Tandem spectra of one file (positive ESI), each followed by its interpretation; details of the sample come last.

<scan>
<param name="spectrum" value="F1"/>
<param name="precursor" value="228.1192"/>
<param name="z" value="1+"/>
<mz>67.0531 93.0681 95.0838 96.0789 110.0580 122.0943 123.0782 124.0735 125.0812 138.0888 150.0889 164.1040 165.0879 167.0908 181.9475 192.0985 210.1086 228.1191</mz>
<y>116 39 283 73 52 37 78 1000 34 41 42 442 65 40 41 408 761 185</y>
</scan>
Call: Precursor loses H2O to 210.1086, 2 H2O to 192.0985, CH2O2 + H2O to 164.1040. No formula scored well. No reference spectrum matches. Retention 266 s.

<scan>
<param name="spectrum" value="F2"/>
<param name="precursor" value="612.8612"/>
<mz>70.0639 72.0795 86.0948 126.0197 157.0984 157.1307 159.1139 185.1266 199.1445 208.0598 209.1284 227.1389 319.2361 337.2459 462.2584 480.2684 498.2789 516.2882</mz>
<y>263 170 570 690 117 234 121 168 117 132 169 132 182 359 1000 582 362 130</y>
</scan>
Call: No formula scored well. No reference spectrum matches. Retention 273 s.

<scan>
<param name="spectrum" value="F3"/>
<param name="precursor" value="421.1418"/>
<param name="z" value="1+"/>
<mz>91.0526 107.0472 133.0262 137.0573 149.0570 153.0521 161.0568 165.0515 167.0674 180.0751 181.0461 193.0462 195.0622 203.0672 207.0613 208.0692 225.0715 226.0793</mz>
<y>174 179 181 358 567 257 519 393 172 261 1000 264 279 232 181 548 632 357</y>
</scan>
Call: Ranked ion formulas (unconfirmed): C14H26N2NaO11+ 0.10. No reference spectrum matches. Retention 274 s.

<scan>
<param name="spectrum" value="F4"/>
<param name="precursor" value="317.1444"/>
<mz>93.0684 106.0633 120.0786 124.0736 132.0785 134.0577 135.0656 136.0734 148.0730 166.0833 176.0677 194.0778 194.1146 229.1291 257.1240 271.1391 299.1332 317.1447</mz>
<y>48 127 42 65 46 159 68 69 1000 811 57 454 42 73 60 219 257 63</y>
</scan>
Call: Precursor loses H2O to 299.1332, CH2O2 to 271.1391. Ranked ion formulas (unconfirmed): C11H25O10+ 0.71. The first would be C11H24O10 as [M+H]+. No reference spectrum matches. Retention 279 s.

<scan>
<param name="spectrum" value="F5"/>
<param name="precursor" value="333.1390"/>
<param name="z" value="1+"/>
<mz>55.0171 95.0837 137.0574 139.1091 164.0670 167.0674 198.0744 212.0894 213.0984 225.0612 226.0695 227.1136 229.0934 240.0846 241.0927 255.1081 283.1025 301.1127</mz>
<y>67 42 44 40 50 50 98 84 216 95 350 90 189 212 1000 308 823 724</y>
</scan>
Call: Precursor loses CH4O to 301.1127. By mass alone: 55.0171 C3H3O+. No formula scored well. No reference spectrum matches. Retention 283 s.

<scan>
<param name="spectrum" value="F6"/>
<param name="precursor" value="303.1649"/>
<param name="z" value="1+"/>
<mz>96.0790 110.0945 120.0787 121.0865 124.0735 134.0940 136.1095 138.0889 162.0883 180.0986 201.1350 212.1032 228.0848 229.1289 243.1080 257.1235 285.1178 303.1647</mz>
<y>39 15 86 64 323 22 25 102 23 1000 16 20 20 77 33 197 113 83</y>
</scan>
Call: Precursor loses C2H6O to 257.1235. By mass alone: 121.0865 C5H13O3+. No formula scored well. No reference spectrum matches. Retention 286 s.

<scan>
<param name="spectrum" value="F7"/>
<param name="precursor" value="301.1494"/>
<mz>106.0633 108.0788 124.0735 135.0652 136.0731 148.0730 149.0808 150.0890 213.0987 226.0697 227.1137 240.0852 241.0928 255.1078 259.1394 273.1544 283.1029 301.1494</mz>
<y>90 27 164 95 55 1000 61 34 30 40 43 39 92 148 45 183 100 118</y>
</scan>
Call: Precursor loses CO to 273.1544, C2H6O to 255.1078. By mass alone: 149.0808 C6H13O4+, 135.0652 C5H11O4+. Ranked ion formulas (unconfirmed): C11H25O9+ 0.21. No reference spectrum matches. Retention 286 s.

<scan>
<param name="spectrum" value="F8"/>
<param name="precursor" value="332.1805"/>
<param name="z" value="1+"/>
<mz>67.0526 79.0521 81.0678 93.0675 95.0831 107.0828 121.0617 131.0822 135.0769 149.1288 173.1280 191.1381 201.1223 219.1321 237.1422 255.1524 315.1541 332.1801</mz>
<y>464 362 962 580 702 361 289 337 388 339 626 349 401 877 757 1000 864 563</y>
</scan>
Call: Precursor loses NH3 to 315.1541. By mass alone: 149.1288 C6H17N2O2+. No formula scored well. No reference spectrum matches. Retention 288 s.

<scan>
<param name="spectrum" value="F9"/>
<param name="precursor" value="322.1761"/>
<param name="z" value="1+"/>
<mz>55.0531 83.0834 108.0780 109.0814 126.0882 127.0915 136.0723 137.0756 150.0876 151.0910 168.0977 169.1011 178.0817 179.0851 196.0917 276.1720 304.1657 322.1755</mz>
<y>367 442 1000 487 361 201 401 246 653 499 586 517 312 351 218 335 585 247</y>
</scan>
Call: Precursor loses H2O to 304.1657. Assigned ions: 168.0977 C4H14N3O4+, 150.0876 C4H12N3O3+. C16H24N3O4+; most likely C16H23N3O4 as [M+H]+. No structure assigned. Retention 289 s.

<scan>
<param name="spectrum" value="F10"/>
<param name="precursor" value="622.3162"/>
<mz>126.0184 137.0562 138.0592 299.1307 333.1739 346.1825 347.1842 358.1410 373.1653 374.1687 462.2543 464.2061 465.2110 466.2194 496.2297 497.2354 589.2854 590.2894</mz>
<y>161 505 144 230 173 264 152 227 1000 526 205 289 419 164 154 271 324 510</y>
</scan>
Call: Precursor loses CH4O to 590.2894. By mass alone: 126.0184 C5H4NO3+. No formula scored well. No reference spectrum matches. Retention 291 s.

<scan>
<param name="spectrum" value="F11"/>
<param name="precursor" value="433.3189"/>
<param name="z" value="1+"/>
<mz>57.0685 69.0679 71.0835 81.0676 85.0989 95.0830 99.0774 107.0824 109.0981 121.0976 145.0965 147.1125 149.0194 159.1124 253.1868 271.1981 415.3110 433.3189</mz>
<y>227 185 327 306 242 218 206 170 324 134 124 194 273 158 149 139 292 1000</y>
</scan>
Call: By mass alone: 159.1124 C7H15N2O2+, 147.1125 C6H15N2O2+, 145.0965 C6H13N2O2+. No formula scored well. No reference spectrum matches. Retention 294 s.

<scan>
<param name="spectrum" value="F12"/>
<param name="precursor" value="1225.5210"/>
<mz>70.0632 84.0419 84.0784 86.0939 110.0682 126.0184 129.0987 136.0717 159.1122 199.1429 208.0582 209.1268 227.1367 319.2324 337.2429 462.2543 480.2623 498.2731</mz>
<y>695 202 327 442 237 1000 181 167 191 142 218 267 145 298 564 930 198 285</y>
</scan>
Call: By mass alone: 126.0184 C5H4NO3+. No formula scored well. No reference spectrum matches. Retention 294 s.

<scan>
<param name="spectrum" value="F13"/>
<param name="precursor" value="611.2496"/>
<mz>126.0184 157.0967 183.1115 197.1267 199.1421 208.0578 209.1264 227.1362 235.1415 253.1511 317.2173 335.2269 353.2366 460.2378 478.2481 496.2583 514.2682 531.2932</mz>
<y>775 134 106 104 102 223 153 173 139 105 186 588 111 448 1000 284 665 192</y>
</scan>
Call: Precursor loses SO3 to 531.2932. By mass alone: 126.0184 C5H4NO3+. No formula scored well. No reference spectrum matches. Retention 295 s.

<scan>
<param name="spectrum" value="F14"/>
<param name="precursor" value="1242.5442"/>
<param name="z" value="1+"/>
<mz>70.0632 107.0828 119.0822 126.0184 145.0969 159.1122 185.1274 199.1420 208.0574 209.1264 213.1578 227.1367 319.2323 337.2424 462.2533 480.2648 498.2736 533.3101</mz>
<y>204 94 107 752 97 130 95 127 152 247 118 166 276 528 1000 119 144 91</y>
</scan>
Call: By mass alone: 145.0969 C6H13N2O2+, 126.0184 C5H4NO3+. No formula scored well. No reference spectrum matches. Retention 295 s.

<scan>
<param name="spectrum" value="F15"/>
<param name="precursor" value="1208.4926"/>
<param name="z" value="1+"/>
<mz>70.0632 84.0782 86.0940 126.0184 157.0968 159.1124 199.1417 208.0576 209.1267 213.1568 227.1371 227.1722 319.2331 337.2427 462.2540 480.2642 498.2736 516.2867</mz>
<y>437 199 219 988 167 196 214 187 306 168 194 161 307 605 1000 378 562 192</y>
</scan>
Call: By mass alone: 157.0968 C7H13N2O2+, 126.0184 C5H4NO3+. No formula scored well. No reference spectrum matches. Retention 297 s.

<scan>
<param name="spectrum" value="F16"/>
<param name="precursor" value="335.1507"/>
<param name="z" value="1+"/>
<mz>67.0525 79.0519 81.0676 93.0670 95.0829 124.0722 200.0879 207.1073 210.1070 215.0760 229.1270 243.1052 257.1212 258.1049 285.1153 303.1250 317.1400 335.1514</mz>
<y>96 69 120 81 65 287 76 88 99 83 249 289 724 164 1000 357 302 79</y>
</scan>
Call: Precursor loses H2O to 317.1400, CH4O to 303.1250. No formula scored well. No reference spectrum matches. Retention 298 s.

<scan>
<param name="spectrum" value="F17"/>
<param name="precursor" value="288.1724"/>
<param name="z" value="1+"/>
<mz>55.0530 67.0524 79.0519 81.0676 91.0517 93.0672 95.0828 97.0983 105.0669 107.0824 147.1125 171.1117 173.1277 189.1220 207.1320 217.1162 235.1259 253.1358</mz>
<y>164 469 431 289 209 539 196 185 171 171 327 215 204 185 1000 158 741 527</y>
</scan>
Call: Precursor loses H2O + NH3 to 253.1358. By mass alone: 147.1125 C6H15N2O2+. No formula scored well. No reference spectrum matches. Retention 299 s.

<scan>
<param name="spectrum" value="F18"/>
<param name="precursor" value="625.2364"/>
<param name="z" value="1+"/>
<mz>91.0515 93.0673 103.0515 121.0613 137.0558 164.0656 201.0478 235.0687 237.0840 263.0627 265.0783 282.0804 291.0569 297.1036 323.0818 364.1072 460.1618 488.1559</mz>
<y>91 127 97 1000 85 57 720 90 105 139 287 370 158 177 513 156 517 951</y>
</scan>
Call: Ranked ion formulas (unconfirmed): C30H38N2NaO11+ 0.18. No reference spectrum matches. Retention 300 s.

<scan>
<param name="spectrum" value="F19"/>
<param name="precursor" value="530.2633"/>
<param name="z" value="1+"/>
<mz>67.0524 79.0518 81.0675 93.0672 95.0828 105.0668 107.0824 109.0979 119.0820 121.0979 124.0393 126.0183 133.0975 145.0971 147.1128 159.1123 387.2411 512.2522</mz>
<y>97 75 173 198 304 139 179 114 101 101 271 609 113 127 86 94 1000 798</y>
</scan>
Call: Precursor loses H2O to 512.2522. By mass alone: 147.1128 C6H15N2O2+, 145.0971 C6H13N2O2+, 133.0975 C5H13N2O2+, 126.0183 C5H4NO3+, 124.0393 C6H6NO2+. No formula scored well. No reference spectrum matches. Retention 303 s.

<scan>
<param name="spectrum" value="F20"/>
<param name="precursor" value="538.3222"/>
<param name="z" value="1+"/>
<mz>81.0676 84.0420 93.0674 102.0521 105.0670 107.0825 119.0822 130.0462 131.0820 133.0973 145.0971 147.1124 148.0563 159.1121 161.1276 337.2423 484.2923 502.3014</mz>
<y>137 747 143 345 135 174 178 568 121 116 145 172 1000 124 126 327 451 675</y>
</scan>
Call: Precursor loses 2 H2O to 502.3014. By mass alone: 147.1124 C6H15N2O2+, 145.0971 C6H13N2O2+, 133.0973 C5H13N2O2+. No formula scored well. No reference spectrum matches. Retention 304 s.

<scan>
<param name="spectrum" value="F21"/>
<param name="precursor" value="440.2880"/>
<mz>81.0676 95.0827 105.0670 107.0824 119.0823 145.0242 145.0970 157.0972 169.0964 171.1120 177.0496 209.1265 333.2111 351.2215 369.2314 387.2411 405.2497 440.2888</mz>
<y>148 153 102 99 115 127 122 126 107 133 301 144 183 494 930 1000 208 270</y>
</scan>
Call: Precursor loses H2O + NH3 to 405.2497. By mass alone: 157.0972 C7H13N2O2+, 145.0970 C6H13N2O2+. No formula scored well. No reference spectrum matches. Retention 304 s.

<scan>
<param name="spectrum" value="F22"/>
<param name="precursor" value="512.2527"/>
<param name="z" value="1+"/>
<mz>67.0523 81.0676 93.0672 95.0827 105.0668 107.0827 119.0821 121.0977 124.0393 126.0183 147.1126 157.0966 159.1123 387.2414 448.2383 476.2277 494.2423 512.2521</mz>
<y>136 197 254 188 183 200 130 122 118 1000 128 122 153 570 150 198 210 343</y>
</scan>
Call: Precursor loses H2O to 494.2423. By mass alone: 147.1126 C6H15N2O2+, 126.0183 C5H4NO3+, 124.0393 C6H6NO2+. No formula scored well. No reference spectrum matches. Retention 304 s.

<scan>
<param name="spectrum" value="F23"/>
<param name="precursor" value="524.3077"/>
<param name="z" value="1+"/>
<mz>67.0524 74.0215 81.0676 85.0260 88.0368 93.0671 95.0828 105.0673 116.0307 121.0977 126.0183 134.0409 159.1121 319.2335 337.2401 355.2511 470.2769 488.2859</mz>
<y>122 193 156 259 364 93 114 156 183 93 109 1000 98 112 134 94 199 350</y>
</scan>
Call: Precursor loses 2 H2O to 488.2859, 3 H2O to 470.2769. By mass alone: 126.0183 C5H4NO3+. No formula scored well. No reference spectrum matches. Retention 307 s.

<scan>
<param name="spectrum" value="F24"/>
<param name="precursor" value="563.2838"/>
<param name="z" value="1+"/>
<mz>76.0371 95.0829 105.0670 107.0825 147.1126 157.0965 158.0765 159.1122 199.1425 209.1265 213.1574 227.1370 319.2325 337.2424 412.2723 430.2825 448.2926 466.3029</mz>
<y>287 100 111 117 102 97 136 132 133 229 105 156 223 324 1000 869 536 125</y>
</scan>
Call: By mass alone: 147.1126 C6H15N2O2+. No formula scored well. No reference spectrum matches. Retention 309 s.

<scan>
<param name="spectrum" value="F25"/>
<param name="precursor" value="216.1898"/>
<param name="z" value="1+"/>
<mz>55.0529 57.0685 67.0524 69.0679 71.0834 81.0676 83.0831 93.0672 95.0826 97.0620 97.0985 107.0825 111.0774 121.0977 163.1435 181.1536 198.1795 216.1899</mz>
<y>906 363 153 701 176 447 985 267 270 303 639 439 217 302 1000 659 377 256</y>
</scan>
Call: Precursor loses H2O to 198.1795, H2O + NH3 to 181.1536. No formula scored well. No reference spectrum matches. Retention 311 s.

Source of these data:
Species: Mus musculus
Instrument: Q Exactive
Dataset: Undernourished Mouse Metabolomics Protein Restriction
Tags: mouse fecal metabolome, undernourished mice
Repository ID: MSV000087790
